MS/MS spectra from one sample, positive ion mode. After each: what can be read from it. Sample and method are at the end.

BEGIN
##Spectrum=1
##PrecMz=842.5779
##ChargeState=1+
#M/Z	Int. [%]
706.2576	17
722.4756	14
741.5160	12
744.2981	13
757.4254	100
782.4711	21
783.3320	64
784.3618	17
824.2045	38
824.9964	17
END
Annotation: Ion formula probably C50H76N5O6+. This ion alone may not settle the call. Much of the strong signal is not assigned to this ion. Retention time: 869 s.

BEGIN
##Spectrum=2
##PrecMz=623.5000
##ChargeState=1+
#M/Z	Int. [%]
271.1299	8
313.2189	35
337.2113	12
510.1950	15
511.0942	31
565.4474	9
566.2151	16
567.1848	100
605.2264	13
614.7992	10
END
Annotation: The ion is C41H67O4+. A better scan would help confirm this. Much of the strong signal is not assigned to this ion. Retention time: 872 s.

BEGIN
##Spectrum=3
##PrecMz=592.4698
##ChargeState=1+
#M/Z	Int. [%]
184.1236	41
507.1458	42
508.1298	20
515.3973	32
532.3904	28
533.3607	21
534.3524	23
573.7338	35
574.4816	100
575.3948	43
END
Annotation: The ion is C32H67NO6P+. A better scan would help confirm this. Much of the strong signal is not assigned to this ion. Retention time: 883 s.

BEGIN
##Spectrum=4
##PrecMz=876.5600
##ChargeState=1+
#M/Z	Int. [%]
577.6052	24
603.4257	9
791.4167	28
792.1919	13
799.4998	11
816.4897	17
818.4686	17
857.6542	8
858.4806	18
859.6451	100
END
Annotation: Ion formula probably C45H83NO13P+. A better scan would help confirm this. Much of the strong signal is not assigned to this ion. Retention time: 893 s.

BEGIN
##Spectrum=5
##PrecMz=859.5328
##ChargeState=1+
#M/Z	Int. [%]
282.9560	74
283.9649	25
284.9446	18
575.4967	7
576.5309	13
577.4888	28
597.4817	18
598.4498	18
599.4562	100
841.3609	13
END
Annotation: Ion formula probably C45H80O13P+. A better scan would help confirm this. Retention time: 902 s.

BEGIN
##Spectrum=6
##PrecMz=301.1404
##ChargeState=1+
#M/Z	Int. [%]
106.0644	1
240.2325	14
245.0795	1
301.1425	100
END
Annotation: Ion formula probably C16H22NaO4+. Retention time: 906 s.

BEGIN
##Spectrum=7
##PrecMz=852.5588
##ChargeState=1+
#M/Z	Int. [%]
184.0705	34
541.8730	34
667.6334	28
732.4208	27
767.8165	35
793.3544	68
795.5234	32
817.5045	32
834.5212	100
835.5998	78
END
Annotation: Ion formula probably C43H83NO13P+. This ion alone may not settle the call. Retention time: 907 s.

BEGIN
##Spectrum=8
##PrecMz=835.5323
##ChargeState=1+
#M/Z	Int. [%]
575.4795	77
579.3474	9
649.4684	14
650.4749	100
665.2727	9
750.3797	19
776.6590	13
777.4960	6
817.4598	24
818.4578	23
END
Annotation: Ion formula probably C48H76NaO10+. A better scan would help confirm this. Estimated probability 0.74. Retention time: 908 s.
Fragment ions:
575.4795 = C38H64NaO2+
649.4684 = C38H65O8+

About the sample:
Source: Homo sapiens
Mass spectrometer: LTQ Velos ETD
Study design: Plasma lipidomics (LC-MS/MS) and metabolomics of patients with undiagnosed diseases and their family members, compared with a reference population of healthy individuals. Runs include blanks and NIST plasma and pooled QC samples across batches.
Method: LC-MS/MS lipidomics, positive mode
Material: blood plasma
Clinical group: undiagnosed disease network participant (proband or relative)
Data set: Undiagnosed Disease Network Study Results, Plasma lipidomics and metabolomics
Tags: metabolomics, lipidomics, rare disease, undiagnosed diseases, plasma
